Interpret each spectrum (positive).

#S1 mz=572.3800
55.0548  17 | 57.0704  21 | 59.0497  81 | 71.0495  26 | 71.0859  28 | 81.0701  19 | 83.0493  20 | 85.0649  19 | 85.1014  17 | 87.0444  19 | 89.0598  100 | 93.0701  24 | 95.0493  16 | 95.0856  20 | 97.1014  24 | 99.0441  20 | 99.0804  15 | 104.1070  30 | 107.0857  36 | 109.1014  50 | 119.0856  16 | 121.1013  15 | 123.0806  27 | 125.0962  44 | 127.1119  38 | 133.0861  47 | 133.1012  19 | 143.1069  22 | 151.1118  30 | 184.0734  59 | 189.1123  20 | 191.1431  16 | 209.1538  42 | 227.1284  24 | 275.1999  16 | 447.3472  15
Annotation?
Low-mass fragments fit 133.1012 C10H13+, 121.1013 C9H13+, 119.0856 C9H11+, 109.1014 C8H13+, 107.0857 C8H11+, 104.1070 C5H14NO+, 97.1014 C7H13+, 95.0856 C7H11+, 93.0701 C7H9+, 89.0598 C4H9O2+, 87.0444 C4H7O2+, 85.1014 C6H13+, 81.0701 C6H9+, 71.0859 C5H11+, 71.0495 C4H7O+, 59.0497 C3H7O+, 57.0704 C4H9+, 55.0548 C4H7+. Often a marker: 104.1070 (choline), 89.0598 (polyethylene glycol unit); isomers are possible. Formula: undetermined. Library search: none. Eluted at 4.1 min.

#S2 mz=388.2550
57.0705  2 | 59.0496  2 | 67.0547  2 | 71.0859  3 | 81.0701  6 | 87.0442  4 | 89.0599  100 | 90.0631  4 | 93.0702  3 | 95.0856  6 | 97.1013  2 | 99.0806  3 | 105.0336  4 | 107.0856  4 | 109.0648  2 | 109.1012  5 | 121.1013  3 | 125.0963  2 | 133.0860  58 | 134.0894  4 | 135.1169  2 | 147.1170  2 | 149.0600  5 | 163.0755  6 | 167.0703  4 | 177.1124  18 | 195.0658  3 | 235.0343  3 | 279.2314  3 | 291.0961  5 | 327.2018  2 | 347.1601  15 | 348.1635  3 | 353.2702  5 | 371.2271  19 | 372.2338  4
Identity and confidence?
[M+NH4]+ of C16H34O9; probably Octaethylene glycol, OCCOCCOCCOCCOCCOCCOCCOCCO or a near isomer. Class: Organooxygen compounds. Eluted at 4.1 min.
Structure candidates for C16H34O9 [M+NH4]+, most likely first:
  48% Octaethylene glycol, OCCOCCOCCOCCOCCOCCOCCOCCO
  52% other
Assigned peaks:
  81.0701 C6H9+
  89.0599 C4H9O2+
  95.0856 C7H11+
  109.1012 C8H13+
  133.0860 C6H13O3+
  149.0600 C9H9O2+
  163.0755 C10H11O2+
  167.0703 C9H11O3+
  177.1124 C8H17O4+
  371.2271 C16H35O9+ (loss of NH3)

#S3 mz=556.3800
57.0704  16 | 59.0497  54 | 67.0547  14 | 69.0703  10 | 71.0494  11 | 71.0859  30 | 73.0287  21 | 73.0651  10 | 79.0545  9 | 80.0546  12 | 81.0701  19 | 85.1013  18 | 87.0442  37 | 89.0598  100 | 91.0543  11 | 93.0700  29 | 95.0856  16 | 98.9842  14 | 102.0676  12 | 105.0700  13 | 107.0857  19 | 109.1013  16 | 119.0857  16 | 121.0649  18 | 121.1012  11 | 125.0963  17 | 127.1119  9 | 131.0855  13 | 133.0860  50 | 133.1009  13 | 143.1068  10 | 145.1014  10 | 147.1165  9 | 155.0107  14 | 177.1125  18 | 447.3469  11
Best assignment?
Low-mass fragments fit 147.1165 C11H15+, 145.1014 C11H13+, 133.1009 C10H13+, 131.0855 C10H11+, 121.1012 C9H13+, 119.0857 C9H11+, 109.1013 C8H13+, 107.0857 C8H11+, 105.0700 C8H9+, 95.0856 C7H11+, 93.0700 C7H9+, 91.0543 C7H7+, 89.0598 C4H9O2+, 87.0442 C4H7O2+, 85.1013 C6H13+, 81.0701 C6H9+, 79.0545 C6H7+, 73.0651 C4H9O+, 73.0287 C3H5O2+, 71.0859 C5H11+, 71.0494 C4H7O+, 69.0703 C5H9+, 67.0547 C5H7+, 59.0497 C3H7O+, 57.0704 C4H9+. Often a marker: 89.0598 (polyethylene glycol unit); isomers are possible. Formula: undetermined. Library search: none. Eluted at 4.1 min.

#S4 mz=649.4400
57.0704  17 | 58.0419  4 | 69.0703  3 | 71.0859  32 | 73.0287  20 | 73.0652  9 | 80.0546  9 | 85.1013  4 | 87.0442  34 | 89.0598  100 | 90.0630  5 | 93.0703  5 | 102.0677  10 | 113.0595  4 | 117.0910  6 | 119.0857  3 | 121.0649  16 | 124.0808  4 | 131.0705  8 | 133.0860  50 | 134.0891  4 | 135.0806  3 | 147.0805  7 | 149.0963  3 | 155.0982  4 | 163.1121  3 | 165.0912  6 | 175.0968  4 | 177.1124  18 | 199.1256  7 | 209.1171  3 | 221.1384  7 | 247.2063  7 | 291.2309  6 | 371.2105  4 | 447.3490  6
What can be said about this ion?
Low-mass fragments fit 89.0598 C4H9O2+, 87.0442 C4H7O2+, 73.0652 C4H9O+, 73.0287 C3H5O2+, 71.0859 C5H11+, 57.0704 C4H9+. Often a marker: 89.0598 (polyethylene glycol unit); isomers are possible. Formula: undetermined. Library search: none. Eluted at 4.1 min.

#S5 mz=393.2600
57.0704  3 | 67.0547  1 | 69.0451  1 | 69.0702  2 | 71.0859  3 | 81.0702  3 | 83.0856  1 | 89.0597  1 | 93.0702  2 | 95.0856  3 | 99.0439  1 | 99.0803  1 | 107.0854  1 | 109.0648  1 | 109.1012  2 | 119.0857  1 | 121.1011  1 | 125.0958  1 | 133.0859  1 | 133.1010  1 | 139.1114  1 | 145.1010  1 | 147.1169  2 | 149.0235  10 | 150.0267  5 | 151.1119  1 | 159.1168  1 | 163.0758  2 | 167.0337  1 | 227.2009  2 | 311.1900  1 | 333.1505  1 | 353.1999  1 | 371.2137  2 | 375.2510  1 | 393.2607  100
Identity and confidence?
Ion C21H38NaO5+, likely [M+Na]+ of C21H38O5; structure open. A better scan would help confirm this. Eluted at 4.2 min.
Assigned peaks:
  57.0704 C4H9+
  67.0547 C5H7+
  69.0702 C5H9+
  71.0859 C5H11+
  81.0702 C6H9+
  83.0856 C6H11+
  93.0702 C7H9+
  95.0856 C7H11+
  99.0439 C5H7O2+
  99.0803 C6H11O+
  107.0854 C8H11+
  109.0648 C7H9O+
  109.1012 C8H13+
  119.0857 C9H11+
  121.1011 C9H13+
  125.0958 C8H13O+
  133.1010 C10H13+
  139.1114 C9H15O+
  145.1010 C11H13+
  147.1169 C11H15+
  151.1119 C10H15O+
  159.1168 C12H15+
  163.0758 C10H11O2+
  227.2009 C14H27O2+
  375.2510 C21H36NaO4+ (loss of H2O)
  393.2607 C21H38NaO5+ precursor

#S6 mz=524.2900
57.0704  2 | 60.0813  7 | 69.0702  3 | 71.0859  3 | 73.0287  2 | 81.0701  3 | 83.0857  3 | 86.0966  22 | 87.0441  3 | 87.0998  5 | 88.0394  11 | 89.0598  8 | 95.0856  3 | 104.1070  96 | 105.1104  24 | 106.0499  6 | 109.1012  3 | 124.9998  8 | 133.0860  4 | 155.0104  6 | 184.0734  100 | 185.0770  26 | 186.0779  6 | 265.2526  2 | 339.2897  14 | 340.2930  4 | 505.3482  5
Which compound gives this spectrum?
Low-mass fragments fit 106.0499 C3H8NO3+, 104.1070 C5H14NO+, 89.0598 C4H9O2+, 88.0394 C3H6NO2+, 86.0966 C5H12N+, 60.0813 C3H10N+. Often a marker: 104.1070 (choline); isomers are possible. Formula: undetermined. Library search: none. Eluted at 4.2 min.

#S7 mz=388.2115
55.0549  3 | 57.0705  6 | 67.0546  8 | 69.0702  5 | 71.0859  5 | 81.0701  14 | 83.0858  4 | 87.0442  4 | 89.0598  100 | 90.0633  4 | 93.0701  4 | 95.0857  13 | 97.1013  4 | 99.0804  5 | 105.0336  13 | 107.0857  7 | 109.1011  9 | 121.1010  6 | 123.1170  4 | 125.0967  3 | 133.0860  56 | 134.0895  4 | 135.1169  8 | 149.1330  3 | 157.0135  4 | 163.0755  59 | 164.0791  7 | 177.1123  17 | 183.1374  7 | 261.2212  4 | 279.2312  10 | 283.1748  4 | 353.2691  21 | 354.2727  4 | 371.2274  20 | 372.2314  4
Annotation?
Composition C22H30NO5+; not identified further. A better scan would help confirm this. Eluted at 4.2 min.
Assigned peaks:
  57.0705 C4H9+
  67.0546 C5H7+
  69.0702 C5H9+
  71.0859 C5H11+
  81.0701 C6H9+
  83.0858 C6H11+
  87.0442 C4H7O2+
  95.0857 C7H11+
  97.1013 C7H13+
  99.0804 C6H11O+
  105.0336 C7H5O+
  107.0857 C8H11+
  109.1011 C8H13+
  121.1010 C9H13+
  135.1169 C10H15+
  163.0755 C10H11O2+
  183.1374 C11H19O2+

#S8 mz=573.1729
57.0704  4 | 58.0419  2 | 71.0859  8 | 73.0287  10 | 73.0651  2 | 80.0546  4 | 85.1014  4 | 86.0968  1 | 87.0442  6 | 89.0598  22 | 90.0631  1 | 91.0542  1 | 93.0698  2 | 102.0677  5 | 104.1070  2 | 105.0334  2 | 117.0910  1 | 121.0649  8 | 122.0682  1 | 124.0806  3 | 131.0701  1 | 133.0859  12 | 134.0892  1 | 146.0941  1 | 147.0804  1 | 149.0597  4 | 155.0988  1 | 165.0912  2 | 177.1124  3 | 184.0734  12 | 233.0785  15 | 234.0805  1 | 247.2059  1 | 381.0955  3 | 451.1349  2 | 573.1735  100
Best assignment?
Low-mass fragments fit 104.1070 C5H14NO+, 93.0698 C7H9+, 89.0598 C4H9O2+, 87.0442 C4H7O2+, 86.0968 C5H12N+, 85.1014 C6H13+, 73.0651 C4H9O+, 73.0287 C3H5O2+, 71.0859 C5H11+, 57.0704 C4H9+. Often a marker: 89.0598 (polyethylene glycol unit); isomers are possible. Ranked ion formulas (unconfirmed): C30H30NaO10+ (score 0.19, explains 89%). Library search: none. Eluted at 4.2 min.

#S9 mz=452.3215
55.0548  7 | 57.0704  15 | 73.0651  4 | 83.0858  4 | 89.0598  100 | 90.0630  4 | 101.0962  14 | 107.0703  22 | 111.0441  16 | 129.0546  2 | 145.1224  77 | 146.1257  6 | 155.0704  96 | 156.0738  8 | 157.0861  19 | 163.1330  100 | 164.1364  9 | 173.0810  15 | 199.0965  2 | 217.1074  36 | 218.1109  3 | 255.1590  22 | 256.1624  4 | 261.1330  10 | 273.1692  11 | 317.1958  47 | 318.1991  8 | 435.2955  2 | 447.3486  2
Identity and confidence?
[M+NH4]+ of C22H42O8, probably Bis[2-(2-butoxyethoxy)ethyl] hexandioate, CCCCOCCOCCOC(=O)CCCCC(=O)OCCOCCOCCCC. Eluted at 4.2 min.
Structure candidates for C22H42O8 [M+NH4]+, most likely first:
  71% Bis[2-(2-butoxyethoxy)ethyl] hexandioate, CCCCOCCOCCOC(=O)CCCCC(=O)OCCOCCOCCCC
  3% bis[2-(2-butoxyethoxy)ethyl] 2-propylpropanedioate, CCCCOCCOCCOC(=O)C(CCC)C(=O)OCCOCCOCCCC
  26% other
Assigned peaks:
  55.0548 C4H7+
  57.0704 C4H9+
  73.0651 C4H9O+
  83.0858 C6H11+
  89.0598 C4H9O2+
  101.0962 C6H13O+
  107.0703 C4H11O3+
  111.0441 C6H7O2+
  145.1224 C8H17O2+
  155.0704 C8H11O3+
  157.0861 C8H13O3+
  163.1330 C8H19O3+
  173.0810 C8H13O4+
  217.1074 C10H17O5+

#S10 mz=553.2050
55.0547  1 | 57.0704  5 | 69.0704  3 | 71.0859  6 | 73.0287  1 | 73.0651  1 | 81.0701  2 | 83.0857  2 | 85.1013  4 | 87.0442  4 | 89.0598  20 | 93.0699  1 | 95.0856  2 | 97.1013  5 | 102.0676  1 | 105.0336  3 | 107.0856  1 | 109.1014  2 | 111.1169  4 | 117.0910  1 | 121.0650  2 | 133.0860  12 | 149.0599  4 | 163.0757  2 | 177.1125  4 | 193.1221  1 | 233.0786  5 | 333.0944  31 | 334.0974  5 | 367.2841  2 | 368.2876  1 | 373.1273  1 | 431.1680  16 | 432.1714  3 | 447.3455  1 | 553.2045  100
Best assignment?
Tentative composition C28H34NaO10+. A better scan would help confirm this. Eluted at 4.3 min.
Assigned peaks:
  57.0704 C4H9+
  69.0704 C5H9+
  71.0859 C5H11+
  73.0287 C3H5O2+
  73.0651 C4H9O+
  81.0701 C6H9+
  83.0857 C6H11+
  85.1013 C6H13+
  87.0442 C4H7O2+
  89.0598 C4H9O2+
  93.0699 C7H9+
  95.0856 C7H11+
  97.1013 C7H13+
  105.0336 C7H5O+
  109.1014 C8H13+
  111.1169 C8H15+
  121.0650 C8H9O+
  133.0860 C6H13O3+
  149.0599 C9H9O2+
  163.0757 C10H11O2+
  177.1125 C8H17O4+
  193.1221 C12H17O2+
  233.0786 C11H14NaO4+
  333.0944 C15H18NaO7+
  553.2045 C28H34NaO10+ precursor

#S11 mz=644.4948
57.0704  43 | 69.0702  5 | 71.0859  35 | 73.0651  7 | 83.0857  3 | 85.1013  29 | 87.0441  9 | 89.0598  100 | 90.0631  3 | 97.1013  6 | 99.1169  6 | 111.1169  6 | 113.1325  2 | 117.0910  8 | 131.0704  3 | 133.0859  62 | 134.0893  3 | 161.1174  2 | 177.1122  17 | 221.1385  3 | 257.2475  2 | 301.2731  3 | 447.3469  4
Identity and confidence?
[M+NH4]+ of C32H66O11; a weak lead is CCCCCCCCCCCCOCCOCCOCCOCCOCCOCCOCCOCCOCCOCCO or something close to it. Class: Organooxygen compounds. Eluted at 4.4 min.
Structure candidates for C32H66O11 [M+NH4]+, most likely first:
  54% CCCCCCCCCCCCOCCOCCOCCOCCOCCOCCOCCOCCOCCOCCO
  46% other
Assigned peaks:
  57.0704 C4H9+
  69.0702 C5H9+
  71.0859 C5H11+
  73.0651 C4H9O+
  85.1013 C6H13+
  87.0441 C4H7O2+
  89.0598 C4H9O2+
  97.1013 C7H13+
  99.1169 C7H15+
  111.1169 C8H15+
  117.0910 C6H13O2+
  133.0859 C6H13O3+
  177.1122 C8H17O4+

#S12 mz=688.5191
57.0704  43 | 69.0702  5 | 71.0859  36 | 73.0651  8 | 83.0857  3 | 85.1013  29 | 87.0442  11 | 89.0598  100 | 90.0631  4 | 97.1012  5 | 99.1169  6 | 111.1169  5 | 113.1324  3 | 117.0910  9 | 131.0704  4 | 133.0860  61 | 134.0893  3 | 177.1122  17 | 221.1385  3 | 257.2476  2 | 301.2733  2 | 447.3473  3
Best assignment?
[M+NH4]+ of C34H70O12; a weak lead is CCCCCCCCCCCCOCCOCCOCCOCCOCCOCCOCCOCCOCCOCCOCCO or something close to it. Class: Organooxygen compounds. Eluted at 4.4 min.
Structure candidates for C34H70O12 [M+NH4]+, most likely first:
  57% CCCCCCCCCCCCOCCOCCOCCOCCOCCOCCOCCOCCOCCOCCOCCO
  43% other
Assigned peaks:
  57.0704 C4H9+
  69.0702 C5H9+
  71.0859 C5H11+
  73.0651 C4H9O+
  85.1013 C6H13+
  87.0442 C4H7O2+
  89.0598 C4H9O2+
  97.1012 C7H13+
  99.1169 C7H15+
  111.1169 C8H15+
  117.0910 C6H13O2+
  133.0860 C6H13O3+
  177.1122 C8H17O4+

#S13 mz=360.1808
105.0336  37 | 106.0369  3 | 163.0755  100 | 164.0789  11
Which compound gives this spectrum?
Tentatively Di(propylene glycol) dibenzoate, CC(COCC(C)OC(=O)c1ccccc1)OC(=O)c1ccccc1 (C20H22O5, [M+NH4]+). Class: Benzene and substituted derivatives. Eluted at 4.4 min.
Structure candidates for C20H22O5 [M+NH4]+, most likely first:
  63% Di(propylene glycol) dibenzoate, CC(COCC(C)OC(=O)c1ccccc1)OC(=O)c1ccccc1
  14% 2-(2-benzoyloxypropoxy)propyl benzoate, CC(COC(=O)c1ccccc1)OCC(C)OC(=O)c1ccccc1
  6% 2-(1-benzoyloxypropan-2-yloxy)propyl benzoate, CC(COC(=O)c1ccccc1)OC(C)COC(=O)c1ccccc1
  4% 3-(3-benzoyloxypropoxy)propyl benzoate, O=C(OCCCOCCCOC(=O)c1ccccc1)c1ccccc1
  13% other
Assigned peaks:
  105.0336 C7H5O+
  163.0755 C10H11O2+

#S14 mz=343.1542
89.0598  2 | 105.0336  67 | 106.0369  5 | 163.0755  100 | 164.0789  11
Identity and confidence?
Tentatively Di(propylene glycol) dibenzoate, CC(COCC(C)OC(=O)c1ccccc1)OC(=O)c1ccccc1 (C20H22O5, [M+H]+). Class: Benzene and substituted derivatives. Eluted at 4.4 min.
Structure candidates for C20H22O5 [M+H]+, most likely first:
  61% Di(propylene glycol) dibenzoate, CC(COCC(C)OC(=O)c1ccccc1)OC(=O)c1ccccc1
  11% 2-(2-benzoyloxypropoxy)propyl benzoate, CC(COC(=O)c1ccccc1)OCC(C)OC(=O)c1ccccc1
  10% 3-(3-benzoyloxypropoxy)propyl benzoate, O=C(OCCCOCCCOC(=O)c1ccccc1)c1ccccc1
  9% 2-(1-benzoyloxypropan-2-yloxy)propyl benzoate, CC(COC(=O)c1ccccc1)OC(C)COC(=O)c1ccccc1
  9% other
Assigned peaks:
  105.0336 C7H5O+
  163.0755 C10H11O2+

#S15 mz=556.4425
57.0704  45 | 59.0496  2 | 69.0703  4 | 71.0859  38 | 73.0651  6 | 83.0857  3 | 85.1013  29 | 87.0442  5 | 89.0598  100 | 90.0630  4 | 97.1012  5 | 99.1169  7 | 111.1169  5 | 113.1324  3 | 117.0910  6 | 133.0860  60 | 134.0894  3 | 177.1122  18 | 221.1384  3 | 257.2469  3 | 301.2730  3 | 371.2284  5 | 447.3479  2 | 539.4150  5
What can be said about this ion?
[M+NH4]+ of C28H58O9; probably Octaethylene glycol monododecyl ether, CCCCCCCCCCCCOCCOCCOCCOCCOCCOCCOCCOCCO or a near isomer. Class: Organooxygen compounds. Eluted at 4.4 min.
Structure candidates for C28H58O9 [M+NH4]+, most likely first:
  74% Octaethylene glycol monododecyl ether, CCCCCCCCCCCCOCCOCCOCCOCCOCCOCCOCCOCCO
  26% other
Assigned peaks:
  57.0704 C4H9+
  69.0703 C5H9+
  71.0859 C5H11+
  73.0651 C4H9O+
  85.1013 C6H13+
  87.0442 C4H7O2+
  89.0598 C4H9O2+
  97.1012 C7H13+
  99.1169 C7H15+
  111.1169 C8H15+
  117.0910 C6H13O2+
  133.0860 C6H13O3+
  177.1122 C8H17O4+
  371.2284 C16H35O9+
  539.4150 C28H59O9+ (loss of NH3)

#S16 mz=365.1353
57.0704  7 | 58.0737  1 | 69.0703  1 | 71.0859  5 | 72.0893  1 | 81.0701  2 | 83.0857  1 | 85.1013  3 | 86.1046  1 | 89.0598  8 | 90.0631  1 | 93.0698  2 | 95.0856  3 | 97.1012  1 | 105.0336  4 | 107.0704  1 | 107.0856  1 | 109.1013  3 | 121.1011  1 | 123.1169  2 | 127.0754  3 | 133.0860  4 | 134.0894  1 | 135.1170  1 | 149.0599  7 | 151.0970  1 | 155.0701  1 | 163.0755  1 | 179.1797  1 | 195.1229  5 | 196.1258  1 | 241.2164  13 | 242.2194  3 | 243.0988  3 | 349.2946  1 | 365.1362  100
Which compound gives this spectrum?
Ion C20H22NaO5+, likely [M+Na]+ of C20H22O5; structure open. A better scan would help confirm this. Eluted at 4.4 min.
Assigned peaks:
  57.0704 C4H9+
  69.0703 C5H9+
  71.0859 C5H11+
  81.0701 C6H9+
  83.0857 C6H11+
  85.1013 C6H13+
  93.0698 C7H9+
  95.0856 C7H11+
  97.1012 C7H13+
  105.0336 C7H5O+
  107.0704 C4H11O3+
  107.0856 C8H11+
  109.1013 C8H13+
  121.1011 C9H13+
  123.1169 C9H15+
  127.0754 C7H11O2+
  135.1170 C10H15+
  149.0599 C9H9O2+
  151.0970 C6H15O4+
  155.0701 C8H11O3+
  163.0755 C10H11O2+
  243.0988 C13H16NaO3+
  365.1362 C20H22NaO5+ precursor

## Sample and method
Sample origin: Homo sapiens
Mass spectrometer: Q Exactive
Material: feces
Time: day 5
Method: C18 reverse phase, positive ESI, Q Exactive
Extract: ethanol-water (9:1)
